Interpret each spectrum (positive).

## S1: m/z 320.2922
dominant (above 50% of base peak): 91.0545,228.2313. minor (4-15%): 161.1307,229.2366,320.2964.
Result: C21H38NO+; most likely C21H38NO as [M]+. No structure assigned. Class: Benzene and substituted derivatives. Estimated probability 0.83. RT 5.0 min.
Annotated peaks: 91.0545 C7H7+; 228.2313 C14H30NO+ (C7H8 lost); 320.2964 C21H38NO+ (precursor)
Chance of each structure for C21H38NO [M]+: benzyl-(12-hydroxydodecyl)-dimethylazanium, C[N+](C)(CCCCCCCCCCCCO)Cc1ccccc1 0.46; benzyl-(2-hydroxydodecyl)-dimethylazanium, CCCCCCCCCCC(O)C[N+](C)(C)Cc1ccccc1 0.17; other 0.37

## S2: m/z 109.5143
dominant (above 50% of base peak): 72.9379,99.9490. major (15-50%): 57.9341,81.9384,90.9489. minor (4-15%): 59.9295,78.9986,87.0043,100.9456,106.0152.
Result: Reads as inorganic or metal-containing ion. Estimated probability 0.80. RT 13.6 min.

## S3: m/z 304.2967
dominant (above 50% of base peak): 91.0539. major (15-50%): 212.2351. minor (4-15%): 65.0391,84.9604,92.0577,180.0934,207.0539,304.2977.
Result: Formula candidates: C21H38N+ 0.62. Under C21H38N+: fragments: 91.0539 C7H7+, 65.0391 C5H5+. RT 6.6 min.

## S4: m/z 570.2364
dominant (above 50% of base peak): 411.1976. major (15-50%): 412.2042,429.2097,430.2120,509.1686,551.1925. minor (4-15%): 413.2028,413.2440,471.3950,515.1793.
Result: Formula candidates: C30H34F2N3O6+ 0.15. RT 5.5 min.

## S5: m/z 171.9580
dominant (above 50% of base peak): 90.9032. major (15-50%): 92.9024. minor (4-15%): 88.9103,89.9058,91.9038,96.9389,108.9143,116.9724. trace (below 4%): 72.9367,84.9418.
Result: Reads as inorganic or metal-containing ion. Estimated probability 0.80. RT 13.3 min.

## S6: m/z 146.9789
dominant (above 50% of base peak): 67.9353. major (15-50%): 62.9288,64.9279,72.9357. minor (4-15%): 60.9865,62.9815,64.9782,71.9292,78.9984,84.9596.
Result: Reads as inorganic or metal-containing ion. Estimated probability 0.80. RT 13.5 min.

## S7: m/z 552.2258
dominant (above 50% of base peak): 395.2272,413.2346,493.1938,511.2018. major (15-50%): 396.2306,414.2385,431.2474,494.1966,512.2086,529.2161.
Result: Unknown. RT 5.4 min.

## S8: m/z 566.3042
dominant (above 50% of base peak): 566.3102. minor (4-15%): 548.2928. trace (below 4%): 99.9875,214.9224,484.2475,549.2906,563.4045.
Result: Best ion formula, uncertain: C31H45NNaO7+. This scan alone may not settle the call. RT 5.7 min.

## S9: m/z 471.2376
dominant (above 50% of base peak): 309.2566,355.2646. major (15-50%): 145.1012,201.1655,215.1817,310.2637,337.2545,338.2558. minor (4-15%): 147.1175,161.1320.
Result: C24H39O7S+; most likely C24H38O7S as [M+H]+. No structure assigned. Class: Steroids and steroid derivatives. Estimated probability 0.82. RT 5.2 min.
Annotated peaks: 145.1012 C11H13+; 147.1175 C11H15+; 161.1320 C12H17+; 201.1655 C15H21+; 309.2566 C23H33+ (CH6O7S lost); 337.2545 C21H37OS+ (C3H2O6 lost)
Chance of each structure for C24H38O7S [M+H]+: CC(CCC(=O)O)C1CCC2C3CCC4CC(OS(=O)(=O)O)CCC4(C)C3CC(=O)C12C (in silico) 0.13; other 0.87

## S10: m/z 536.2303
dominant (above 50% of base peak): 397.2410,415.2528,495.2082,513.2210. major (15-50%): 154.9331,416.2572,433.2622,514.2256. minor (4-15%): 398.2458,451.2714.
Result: Unknown. RT 6.0 min.

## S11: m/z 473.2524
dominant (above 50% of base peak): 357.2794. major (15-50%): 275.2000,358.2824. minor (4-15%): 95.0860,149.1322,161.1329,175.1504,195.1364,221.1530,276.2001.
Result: Best ion formula, uncertain: C24H41O7S+. This scan alone may not settle the call. RT 5.4 min.

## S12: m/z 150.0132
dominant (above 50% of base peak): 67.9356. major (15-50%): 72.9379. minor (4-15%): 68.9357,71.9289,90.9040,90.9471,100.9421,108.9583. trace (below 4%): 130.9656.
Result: Reads as inorganic or metal-containing ion. Estimated probability 0.80. RT 13.5 min.

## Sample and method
Species: Homo sapiens
Instrument: maXis
Clinical group: Crohn's disease
Material: feces
Dataset: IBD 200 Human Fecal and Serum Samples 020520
Tags: human, fecal, IBD
Accession: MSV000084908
